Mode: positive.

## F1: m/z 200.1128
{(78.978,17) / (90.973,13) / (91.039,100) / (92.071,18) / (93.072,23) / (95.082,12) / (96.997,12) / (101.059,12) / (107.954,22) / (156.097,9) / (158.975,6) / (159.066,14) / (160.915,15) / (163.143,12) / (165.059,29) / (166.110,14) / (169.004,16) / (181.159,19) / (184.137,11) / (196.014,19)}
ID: The ion is C6H18NO6+. This scan alone may not settle the call. RT 0.8 min.

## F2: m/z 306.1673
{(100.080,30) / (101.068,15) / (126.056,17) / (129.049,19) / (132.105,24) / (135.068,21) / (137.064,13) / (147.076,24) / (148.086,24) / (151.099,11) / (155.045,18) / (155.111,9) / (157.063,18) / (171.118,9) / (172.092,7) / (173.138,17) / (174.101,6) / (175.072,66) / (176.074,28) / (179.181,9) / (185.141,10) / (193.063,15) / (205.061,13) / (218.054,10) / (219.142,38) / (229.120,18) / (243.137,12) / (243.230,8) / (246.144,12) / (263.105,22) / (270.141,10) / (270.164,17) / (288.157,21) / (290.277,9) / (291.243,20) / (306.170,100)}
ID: Losses from the precursor: H2O to 288.157. Fragments with one fitting formula: 147.076 C5H11N2O3+. Formula: undetermined. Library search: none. RT 0.8 min.

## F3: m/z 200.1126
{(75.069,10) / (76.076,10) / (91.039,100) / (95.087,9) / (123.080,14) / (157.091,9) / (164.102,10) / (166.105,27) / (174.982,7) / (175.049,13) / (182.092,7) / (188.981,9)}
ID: C6H18NO6+; most likely C6H14O6 as [M+NH4]+. No structure assigned. This scan alone may not settle the call. Estimated probability 0.90. RT 0.9 min.
Peak formulas, by exact mass: 91.039: C3H7O3+

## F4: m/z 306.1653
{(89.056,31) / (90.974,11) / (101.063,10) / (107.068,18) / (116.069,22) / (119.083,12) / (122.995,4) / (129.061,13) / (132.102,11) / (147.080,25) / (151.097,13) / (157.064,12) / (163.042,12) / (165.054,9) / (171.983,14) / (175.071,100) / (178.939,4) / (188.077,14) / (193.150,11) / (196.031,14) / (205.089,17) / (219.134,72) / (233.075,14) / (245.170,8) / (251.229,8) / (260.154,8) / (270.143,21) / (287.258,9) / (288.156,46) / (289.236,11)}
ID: Losses from the precursor: H2O to 288.156, 2 H2O to 270.143. Formula candidates: C12H24N3O6+ (score 0.55, explains 66%). The first would be C12H23N3O6 as [M+H]+. If C12H24N3O6+: fragments: 288.156 C12H22N3O5+, 270.143 C12H20N3O4+, 233.075 C8H13N2O6+, 219.134 C9H19N2O4+, 175.071 C6H11N2O4+, 165.054 C9H9O3+, 157.064 C11H9O+, 151.097 C6H15O4+, 147.080 C10H11O+, 132.102 C6H14NO2+, 116.069 C5H10NO2+. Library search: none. RT 0.9 min.

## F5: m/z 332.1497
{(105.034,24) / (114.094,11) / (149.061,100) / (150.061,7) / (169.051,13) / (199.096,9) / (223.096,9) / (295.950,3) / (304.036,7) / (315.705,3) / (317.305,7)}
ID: The ion is C18H22NO5+. This scan alone may not settle the call. RT 1.0 min.

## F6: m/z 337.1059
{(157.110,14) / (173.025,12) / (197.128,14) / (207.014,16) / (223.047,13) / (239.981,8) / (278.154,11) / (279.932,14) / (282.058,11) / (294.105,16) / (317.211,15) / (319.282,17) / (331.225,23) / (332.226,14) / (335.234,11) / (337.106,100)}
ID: Ion formula probably C18H18NaO5+. Another ion of the same compound would help confirm this. Much of the strong signal is not assigned to this ion. RT 1.1 min.

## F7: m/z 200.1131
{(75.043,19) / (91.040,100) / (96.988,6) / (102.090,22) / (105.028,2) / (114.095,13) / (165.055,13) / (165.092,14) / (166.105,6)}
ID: C6H18NO6+; most likely C6H14O6 as [M+NH4]+. No structure assigned. This scan alone may not settle the call. Estimated probability 0.88. RT 1.4 min.
Peak formulas, by exact mass: 91.040: C3H7O3+; 75.043: C3H7O2+
Structure candidates for C6H14O6 [M+NH4]+, most likely first: 0.10 2-hydroperoxy-2-(2-hydroperoxypropan-2-ylperoxy)propane, CC(C)(OO)OOC(C)(C)OO; 0.09 1-hydroperoxy-1-(1-hydroperoxypropylperoxy)propane, CCC(OO)OOC(CC)OO; 0.06 dimethoxymethylperoxy(dimethoxy)methane, COC(OC)OOC(OC)OC; 0.03 OOCCCOOCCCOO (in silico); 0.72 none of these

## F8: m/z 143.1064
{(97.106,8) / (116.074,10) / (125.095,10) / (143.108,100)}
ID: C8H15O2+; most likely C8H14O2 as [M+H]+. No structure assigned. RT 1.4 min.

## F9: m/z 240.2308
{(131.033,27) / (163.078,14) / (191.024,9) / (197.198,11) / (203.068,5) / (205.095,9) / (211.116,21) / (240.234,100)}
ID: Ion formula probably C15H30NO+. This scan alone may not settle the call. RT 1.5 min.

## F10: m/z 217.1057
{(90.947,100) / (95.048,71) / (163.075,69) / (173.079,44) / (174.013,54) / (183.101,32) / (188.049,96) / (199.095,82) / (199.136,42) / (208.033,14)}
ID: Losses from the precursor: H2O to 199.095, 3 H2O to 163.075. Formula: undetermined. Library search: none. RT 1.5 min.

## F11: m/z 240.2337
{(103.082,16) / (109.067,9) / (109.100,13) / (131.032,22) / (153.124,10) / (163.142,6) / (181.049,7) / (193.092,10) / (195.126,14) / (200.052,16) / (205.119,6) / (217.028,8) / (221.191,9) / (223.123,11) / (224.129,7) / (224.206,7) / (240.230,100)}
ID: Ion formula probably C15H30NO+. This scan alone may not settle the call. RT 1.6 min.

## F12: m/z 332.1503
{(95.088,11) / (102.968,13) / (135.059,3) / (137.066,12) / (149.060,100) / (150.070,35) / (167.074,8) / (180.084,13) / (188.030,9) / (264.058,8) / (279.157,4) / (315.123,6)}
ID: [M+NH4]+ of C18H18O5, probably Diethylene glycol dibenzoate, O=C(OCCOCCOC(=O)c1ccccc1)c1ccccc1. This scan alone may not settle the call. Estimated probability 0.73. RT 1.6 min.
Peak formulas, by exact mass: 315.123: C18H19O5+ (NH3 lost); 149.060: C9H9O2+ (piece *CCOC(=O)c1ccccc1)
Structure candidates for C18H18O5 [M+NH4]+, most likely first: 0.73 Diethylene glycol dibenzoate, O=C(OCCOCCOC(=O)c1ccccc1)c1ccccc1; 0.27 none of these

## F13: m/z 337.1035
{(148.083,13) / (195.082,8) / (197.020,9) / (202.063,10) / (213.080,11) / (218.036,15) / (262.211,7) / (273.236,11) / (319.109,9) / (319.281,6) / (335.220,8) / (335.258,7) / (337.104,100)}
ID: The ion is C18H18NaO5+. Another ion of the same compound would help confirm this. RT 1.7 min.

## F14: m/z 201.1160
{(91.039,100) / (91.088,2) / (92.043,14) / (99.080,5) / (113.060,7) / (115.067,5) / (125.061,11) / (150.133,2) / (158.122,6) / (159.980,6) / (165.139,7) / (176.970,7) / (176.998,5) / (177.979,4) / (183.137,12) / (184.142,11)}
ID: Fragments with one fitting formula: 165.139 C10H17N2+. Formula: undetermined. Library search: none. RT 1.7 min.

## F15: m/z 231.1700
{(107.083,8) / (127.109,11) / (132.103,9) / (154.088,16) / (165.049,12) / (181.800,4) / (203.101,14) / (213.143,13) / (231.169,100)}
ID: The ion is C11H23N2O3+. This scan alone may not settle the call. RT 1.7 min.

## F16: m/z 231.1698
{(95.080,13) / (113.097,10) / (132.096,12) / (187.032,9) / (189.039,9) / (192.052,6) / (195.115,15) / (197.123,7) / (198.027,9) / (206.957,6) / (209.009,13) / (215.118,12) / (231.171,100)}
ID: Ion formula probably C11H23N2O3+. This scan alone may not settle the call. RT 1.8 min.

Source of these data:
Sample origin: Homo sapiens
MS platform: maXis
Preparation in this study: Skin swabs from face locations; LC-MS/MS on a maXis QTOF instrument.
This injection: treatment: Colgate facial cleanser; time: day 14, 24 hours after use; material: facial skin swab
Project: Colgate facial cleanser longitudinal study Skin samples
